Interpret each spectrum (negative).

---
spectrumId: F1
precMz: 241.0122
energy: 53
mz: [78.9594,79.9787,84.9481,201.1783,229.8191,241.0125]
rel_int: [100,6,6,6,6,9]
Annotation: Precursor loses C6H10O5 to 78.9594. C6H10O8P-; most likely C6H11O8P as [M-H]-. No structure assigned. This scan alone may not settle the call. Confidence 0.82. Observed at 13.6 min.
Chance of each structure for C6H11O8P [M-H]-: O=C1CC(O)C(O)C(COP(=O)(O)O)O1: 0.05; CC1OC(OP(=O)(O)O)C(O)C(=O)C1O: 0.04; O=C1OC(COP(=O)(O)O)C(O)CC1O (in silico): 0.03; not listed: 0.88

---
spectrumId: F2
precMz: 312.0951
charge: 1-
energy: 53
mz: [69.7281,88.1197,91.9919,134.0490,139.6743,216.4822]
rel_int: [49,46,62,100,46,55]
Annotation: [M+HCOO]- of C10H13N5O4; a weak lead is Adenosine, Nc1ncnc2c1ncn2C1OC(CO)C(O)C1O or something close to it. Much of the strong signal is not assigned to this ion. Observed at 13.6 min.

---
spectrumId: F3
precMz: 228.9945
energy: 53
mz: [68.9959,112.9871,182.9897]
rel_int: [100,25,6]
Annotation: Fragment formulas: 182.9897 C3HF6O2-, 68.9959 CF3-. Tentative composition C4H3F6O4-. Confidence 0.84. Observed at 13.6 min.

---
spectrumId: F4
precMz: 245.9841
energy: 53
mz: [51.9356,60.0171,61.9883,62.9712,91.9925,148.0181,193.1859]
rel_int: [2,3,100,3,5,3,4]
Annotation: Candidate ion formulas, none certain: C4H9NO7PS- 0.44. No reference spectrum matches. Observed at 13.6 min.

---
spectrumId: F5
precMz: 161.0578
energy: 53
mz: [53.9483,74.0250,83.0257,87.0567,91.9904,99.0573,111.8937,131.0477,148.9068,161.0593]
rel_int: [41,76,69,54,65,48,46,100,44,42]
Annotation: Precursor loses CH2O to 131.0477, C2H2O3 to 87.0567. Fragment formulas: 83.0257 C3H3N2O-, 74.0250 C2H4NO2-. Tentative composition C5H9N2O4-. Confidence 0.74. Observed at 13.6 min.
Chance of each structure for C5H10N2O4 [M-H]-: Glycyl-serine, NCC(=O)NC(CO)C(=O)O: 0.07; Serylglycine, NC(CO)C(=O)NCC(=O)O: 0.03; not listed: 0.90

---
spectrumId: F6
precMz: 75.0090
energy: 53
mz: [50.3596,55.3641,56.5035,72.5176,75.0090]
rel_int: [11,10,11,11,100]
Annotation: Ion formula C2H3O3-; adduct and structure open. This scan alone may not settle the call. Observed at 13.6 min.

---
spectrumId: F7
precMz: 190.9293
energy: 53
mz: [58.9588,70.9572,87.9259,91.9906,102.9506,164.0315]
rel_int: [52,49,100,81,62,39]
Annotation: Reads as inorganic or metal-containing ion. Confidence 0.80. Observed at 13.6 min.

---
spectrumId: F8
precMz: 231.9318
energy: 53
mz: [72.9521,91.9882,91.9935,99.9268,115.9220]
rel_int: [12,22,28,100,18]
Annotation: Reads as inorganic or metal-containing ion. This scan alone may not settle the call. Confidence 0.78. Observed at 13.7 min.

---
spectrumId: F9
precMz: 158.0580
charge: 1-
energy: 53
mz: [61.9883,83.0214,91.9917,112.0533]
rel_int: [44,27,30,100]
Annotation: Precursor loses CH2O2 to 112.0533. Tentative composition C3H13NO4P-. Confidence 0.72. Observed at 13.7 min.

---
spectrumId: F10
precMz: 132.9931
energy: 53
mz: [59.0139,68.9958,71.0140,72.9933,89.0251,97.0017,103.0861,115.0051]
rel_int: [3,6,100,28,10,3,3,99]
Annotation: Low-mass fragments fit 71.0140 C3H3O2-. No confident formula. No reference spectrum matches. The spectrum may be mixed. Observed at 13.7 min.

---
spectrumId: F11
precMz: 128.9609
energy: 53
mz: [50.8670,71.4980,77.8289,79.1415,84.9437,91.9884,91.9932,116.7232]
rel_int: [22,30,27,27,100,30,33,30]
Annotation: Reads as inorganic or metal-containing ion. This scan alone may not settle the call. Confidence 0.78. The spectrum may be mixed. Observed at 13.7 min.

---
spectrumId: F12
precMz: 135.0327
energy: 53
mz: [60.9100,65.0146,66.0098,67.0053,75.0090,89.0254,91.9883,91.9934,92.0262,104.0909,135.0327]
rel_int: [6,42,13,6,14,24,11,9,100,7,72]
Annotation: Precursor loses HNCO to 92.0262. No confident formula. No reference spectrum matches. Observed at 13.8 min.

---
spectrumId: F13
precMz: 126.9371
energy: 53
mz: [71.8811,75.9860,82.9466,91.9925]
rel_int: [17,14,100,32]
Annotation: Reads as inorganic or metal-containing ion. This scan alone may not settle the call. Confidence 0.78. Observed at 13.8 min.

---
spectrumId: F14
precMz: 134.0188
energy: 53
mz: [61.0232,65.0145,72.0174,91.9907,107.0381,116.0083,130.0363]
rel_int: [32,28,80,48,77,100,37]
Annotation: Tentative composition C5HN4O-. What was isolated is the M+1 isotope of that ion. The spectrum may be mixed. Observed at 13.8 min.

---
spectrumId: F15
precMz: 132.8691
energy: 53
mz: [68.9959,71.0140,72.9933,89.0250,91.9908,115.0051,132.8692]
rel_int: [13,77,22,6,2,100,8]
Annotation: No confident formula. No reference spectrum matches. The spectrum may be mixed. Observed at 13.8 min.

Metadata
Instrument: Thermo Q Exactive Orbitrap
Run type: pooled QC
This injection: treatment group: Quality Control; sample source: Quality Control; chromatography: HILIC; Merck SeQuant ZIC-HILIC (150 x 2.1 mm, 5 µm); material: Duodenum
Data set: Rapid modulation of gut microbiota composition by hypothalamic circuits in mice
